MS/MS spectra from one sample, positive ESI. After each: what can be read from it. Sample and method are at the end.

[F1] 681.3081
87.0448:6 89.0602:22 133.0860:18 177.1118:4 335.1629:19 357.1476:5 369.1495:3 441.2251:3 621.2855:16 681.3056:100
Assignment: Fragments with one fitting formula: 89.0602 C4H9O2+, 87.0448 C4H7O2+. Observed at 384 s.

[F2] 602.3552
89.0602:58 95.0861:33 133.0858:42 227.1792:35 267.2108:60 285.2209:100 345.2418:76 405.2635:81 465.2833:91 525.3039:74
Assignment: Fragments with one fitting formula: 95.0861 C7H11+, 89.0602 C4H9O2+. Observed at 385 s.

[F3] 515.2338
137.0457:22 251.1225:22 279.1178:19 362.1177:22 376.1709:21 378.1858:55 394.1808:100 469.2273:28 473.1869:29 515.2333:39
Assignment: No annotation. Observed at 386 s.

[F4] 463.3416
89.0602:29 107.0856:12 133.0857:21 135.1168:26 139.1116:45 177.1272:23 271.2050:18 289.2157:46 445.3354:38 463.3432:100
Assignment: Fragments with one fitting formula: 135.1168 C10H15+, 107.0856 C8H11+, 89.0602 C4H9O2+. Observed at 388 s.

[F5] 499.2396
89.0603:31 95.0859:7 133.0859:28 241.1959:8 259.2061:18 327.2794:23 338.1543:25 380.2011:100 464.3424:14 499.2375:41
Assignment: Fragments with one fitting formula: 95.0859 C7H11+, 89.0603 C4H9O2+. Observed at 396 s.

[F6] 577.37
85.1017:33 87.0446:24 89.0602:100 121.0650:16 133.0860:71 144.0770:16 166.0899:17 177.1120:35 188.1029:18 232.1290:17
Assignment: Fragments with one fitting formula: 121.0650 C8H9O+, 89.0602 C4H9O2+, 87.0446 C4H7O2+, 85.1017 C6H13+. Observed at 405 s.

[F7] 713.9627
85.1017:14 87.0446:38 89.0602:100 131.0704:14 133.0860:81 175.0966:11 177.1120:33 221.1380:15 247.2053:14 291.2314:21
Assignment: Fragments with one fitting formula: 131.0704 C6H11O3+, 89.0602 C4H9O2+, 87.0446 C4H7O2+, 85.1017 C6H13+. Observed at 408 s.

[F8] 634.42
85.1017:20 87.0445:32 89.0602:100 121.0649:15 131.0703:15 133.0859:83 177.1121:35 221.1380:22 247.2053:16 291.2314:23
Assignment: Fragments with one fitting formula: 131.0703 C6H11O3+, 121.0649 C8H9O+, 89.0602 C4H9O2+, 87.0445 C4H7O2+, 85.1017 C6H13+. Observed at 411 s.

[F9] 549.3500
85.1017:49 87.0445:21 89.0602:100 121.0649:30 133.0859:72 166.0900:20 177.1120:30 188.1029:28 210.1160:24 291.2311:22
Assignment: Fragments with one fitting formula: 121.0649 C8H9O+, 89.0602 C4H9O2+, 87.0445 C4H7O2+, 85.1017 C6H13+. Observed at 417 s.

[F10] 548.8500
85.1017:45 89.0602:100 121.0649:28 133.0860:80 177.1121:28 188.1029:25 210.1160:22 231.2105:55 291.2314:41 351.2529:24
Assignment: Fragments with one fitting formula: 121.0649 C8H9O+, 89.0602 C4H9O2+, 85.1017 C6H13+. Observed at 417 s.

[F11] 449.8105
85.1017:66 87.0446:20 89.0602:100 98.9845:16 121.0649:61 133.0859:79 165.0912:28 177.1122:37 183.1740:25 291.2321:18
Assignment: Fragments with one fitting formula: 121.0649 C8H9O+, 89.0602 C4H9O2+, 87.0446 C4H7O2+, 85.1017 C6H13+. Observed at 427 s.

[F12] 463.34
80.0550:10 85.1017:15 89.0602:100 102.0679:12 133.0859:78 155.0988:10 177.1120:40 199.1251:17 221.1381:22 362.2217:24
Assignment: Fragments with one fitting formula: 89.0602 C4H9O2+, 85.1017 C6H13+. Observed at 431 s.

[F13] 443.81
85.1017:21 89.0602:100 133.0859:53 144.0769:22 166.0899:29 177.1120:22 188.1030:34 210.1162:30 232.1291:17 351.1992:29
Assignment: Fragments with one fitting formula: 144.0769 C5H10N3O2+, 89.0602 C4H9O2+, 85.1017 C6H13+. Observed at 432 s.

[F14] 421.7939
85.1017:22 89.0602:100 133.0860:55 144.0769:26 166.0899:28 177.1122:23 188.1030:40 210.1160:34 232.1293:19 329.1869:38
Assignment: Fragments with one fitting formula: 144.0769 C5H10N3O2+, 89.0602 C4H9O2+, 85.1017 C6H13+. Observed at 433 s.

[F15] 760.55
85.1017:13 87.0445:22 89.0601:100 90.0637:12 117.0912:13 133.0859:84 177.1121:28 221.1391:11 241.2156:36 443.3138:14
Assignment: Ion C38H79O14+, likely [M+H]+ of C38H78O14; structure open. Likely class: Organooxygen compounds. What was isolated is the M+1 isotope of that ion. Observed at 437 s.

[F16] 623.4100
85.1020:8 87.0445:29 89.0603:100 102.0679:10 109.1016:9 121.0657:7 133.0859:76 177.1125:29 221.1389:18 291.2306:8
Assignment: Fragments with one fitting formula: 121.0657 C8H9O+, 109.1016 C8H13+, 89.0603 C4H9O2+, 87.0445 C4H7O2+, 85.1020 C6H13+. Observed at 440 s.

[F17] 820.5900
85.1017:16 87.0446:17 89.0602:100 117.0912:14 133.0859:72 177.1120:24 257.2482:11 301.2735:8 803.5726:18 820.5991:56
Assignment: Fragments with one fitting formula: 117.0912 C6H13O2+, 89.0602 C4H9O2+, 87.0446 C4H7O2+, 85.1017 C6H13+. Observed at 440 s.

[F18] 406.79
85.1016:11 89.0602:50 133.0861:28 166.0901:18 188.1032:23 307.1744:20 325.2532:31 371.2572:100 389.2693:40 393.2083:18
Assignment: Fragments with one fitting formula: 89.0602 C4H9O2+, 85.1016 C6H13+. Observed at 460 s.

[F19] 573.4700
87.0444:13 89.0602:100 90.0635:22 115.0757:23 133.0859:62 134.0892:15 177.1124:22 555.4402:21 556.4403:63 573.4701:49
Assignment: Fragments with one fitting formula: 115.0757 C6H11O2+, 89.0602 C4H9O2+, 87.0444 C4H7O2+. Observed at 464 s.

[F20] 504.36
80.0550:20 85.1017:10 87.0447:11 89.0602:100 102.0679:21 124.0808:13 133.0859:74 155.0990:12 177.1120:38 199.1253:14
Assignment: Fragments with one fitting formula: 89.0602 C4H9O2+, 87.0447 C4H7O2+, 85.1017 C6H13+. Observed at 468 s.

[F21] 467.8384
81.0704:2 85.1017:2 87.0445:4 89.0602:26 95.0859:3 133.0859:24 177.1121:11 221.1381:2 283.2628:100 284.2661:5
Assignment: Fragments with one fitting formula: 89.0602 C4H9O2+. Observed at 487 s.

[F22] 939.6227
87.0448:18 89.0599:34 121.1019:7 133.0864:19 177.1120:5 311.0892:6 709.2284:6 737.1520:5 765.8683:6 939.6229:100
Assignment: Fragments with one fitting formula: 121.1019 C9H13+, 89.0599 C4H9O2+, 87.0448 C4H7O2+. Observed at 492 s.

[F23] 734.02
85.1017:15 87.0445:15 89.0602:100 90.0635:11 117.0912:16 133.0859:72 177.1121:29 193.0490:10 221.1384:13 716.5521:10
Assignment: Fragments with one fitting formula: 117.0912 C6H13O2+, 89.0602 C4H9O2+, 87.0445 C4H7O2+, 85.1017 C6H13+. Observed at 496 s.

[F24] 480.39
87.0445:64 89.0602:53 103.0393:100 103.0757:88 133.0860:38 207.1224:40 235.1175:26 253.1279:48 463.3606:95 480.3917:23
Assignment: Fragments with one fitting formula: 103.0757 C5H11O2+, 103.0393 C4H7O3+, 89.0602 C4H9O2+, 87.0445 C4H7O2+. Observed at 499 s.

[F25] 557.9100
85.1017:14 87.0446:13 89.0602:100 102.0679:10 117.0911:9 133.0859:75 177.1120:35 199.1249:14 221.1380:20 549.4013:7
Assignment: Fragments with one fitting formula: 117.0911 C6H13O2+, 89.0602 C4H9O2+, 87.0446 C4H7O2+, 85.1017 C6H13+. Observed at 504 s.

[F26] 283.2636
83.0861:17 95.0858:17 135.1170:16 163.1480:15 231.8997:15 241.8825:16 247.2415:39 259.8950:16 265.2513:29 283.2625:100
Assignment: Fragments with one fitting formula: 95.0858 C7H11+, 83.0861 C6H11+. Observed at 508 s.

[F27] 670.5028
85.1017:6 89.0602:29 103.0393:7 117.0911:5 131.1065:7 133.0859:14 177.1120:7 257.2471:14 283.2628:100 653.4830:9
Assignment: Fragments with one fitting formula: 103.0393 C4H7O3+, 89.0602 C4H9O2+, 85.1017 C6H13+. Observed at 512 s.

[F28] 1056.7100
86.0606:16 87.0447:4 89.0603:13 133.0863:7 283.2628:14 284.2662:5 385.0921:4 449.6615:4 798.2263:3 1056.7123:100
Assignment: Fragments with one fitting formula: 89.0603 C4H9O2+, 87.0447 C4H7O2+, 86.0606 C4H8NO+. Observed at 517 s.

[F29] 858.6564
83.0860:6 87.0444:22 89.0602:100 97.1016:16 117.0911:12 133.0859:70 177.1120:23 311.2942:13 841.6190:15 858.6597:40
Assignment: Fragments with one fitting formula: 117.0911 C6H13O2+, 97.1016 C7H13+, 89.0602 C4H9O2+, 87.0444 C4H7O2+, 83.0860 C6H11+. Observed at 517 s.

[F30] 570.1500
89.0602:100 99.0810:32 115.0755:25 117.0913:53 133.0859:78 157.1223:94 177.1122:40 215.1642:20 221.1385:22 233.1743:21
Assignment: Fragments with one fitting formula: 117.0913 C6H13O2+, 115.0755 C6H11O2+, 99.0810 C6H11O+, 89.0602 C4H9O2+. Observed at 523 s.

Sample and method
Organism: Homo sapiens
MS platform: Q Exactive
Run details: material: feces; method: Q Exactive
Project: AMG SeedGrant
Keywords: fecal, American gut, uk gut
Repository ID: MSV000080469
